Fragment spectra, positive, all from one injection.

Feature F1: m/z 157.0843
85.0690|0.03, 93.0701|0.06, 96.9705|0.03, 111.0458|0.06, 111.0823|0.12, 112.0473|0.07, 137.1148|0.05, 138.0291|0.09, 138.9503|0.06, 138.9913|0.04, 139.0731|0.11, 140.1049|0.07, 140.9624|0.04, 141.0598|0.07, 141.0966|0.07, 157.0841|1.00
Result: Ion formula probably C6H14NaO3+. This scan alone may not settle the call. Elutes at 0.9 min.

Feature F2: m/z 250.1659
100.1125|0.13 (C6H14N+), 101.0551|0.03, 101.1088|0.04, 104.0749|0.03, 123.1200|0.03, 125.0956|0.05 (C8H13O+), 128.0770|0.03, 138.1293|0.04, 141.0489|0.03, 141.0993|0.04, 146.1155|0.03, 147.0841|0.03, 149.1011|0.04, 153.0862|0.02, 158.1165|0.05 (C8H16NO2+ (C3H8O3 lost)), 159.0991|0.03, 160.0970|0.03 (C7H14NO3+ (C4H10O2 lost)), 162.1557|0.01, 191.1030|0.04, 197.0865|0.03, 204.1583|0.35 (C10H22NO3+ (CH2O2 lost)), 205.0406|0.03, 205.1529|0.02, 207.0488|0.03, 209.0730|0.02, 214.1457|0.02, 215.1468|0.05, 215.1687|0.02, 232.0448|0.02, 232.1562|0.16, 233.0331|0.02, 233.1493|0.04, 234.1372|0.02, 247.0221|0.03, 250.1645|1.00 (C11H24NO5+ precursor)
Result: Ion formula probably C11H24NO5+. Elutes at 0.9 min.

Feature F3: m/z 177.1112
81.0700|0.03, 93.0731|0.04, 97.0647|0.15 (C6H9O+ (C2H8O3 lost)), 101.0588|0.13 (C5H9O2+ (C3H8O2 lost)), 113.0951|0.02, 116.1160|0.03, 116.9822|0.03, 121.0993|0.03, 123.0823|0.02, 125.0982|0.04, 135.0385|0.03, 141.0901|1.00 (C8H13O2+ (2 H2O lost)), 142.0938|0.15, 143.0682|0.03, 147.0395|0.03, 149.9601|0.04, 159.0672|0.12, 159.1010|0.11 (C8H15O3+ (H2O lost)), 159.1404|0.04, 159.9733|0.04, 172.0767|0.03, 177.1100|0.12 (C8H17O4+ precursor)
Result: Likely formula C8H16O4 ([M+H]+, ion C8H17O4+). This scan alone may not settle the call. Elutes at 0.9 min.
Ranked candidates for C8H16O4 [M+H]+: CC(O)C1(O)CCC(O)OC1C (in silico): 7%; 2,3-Dihydropyrenophorolic acid, CC(O)CCC(O)CCC(=O)O: 4%; none of these: 89%

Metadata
Study organism: Homo sapiens
Mass spectrometer: maXis
Preparation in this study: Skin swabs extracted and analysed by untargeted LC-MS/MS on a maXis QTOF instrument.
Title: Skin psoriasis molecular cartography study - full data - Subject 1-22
Tags: Skin, Psoriasis
Repository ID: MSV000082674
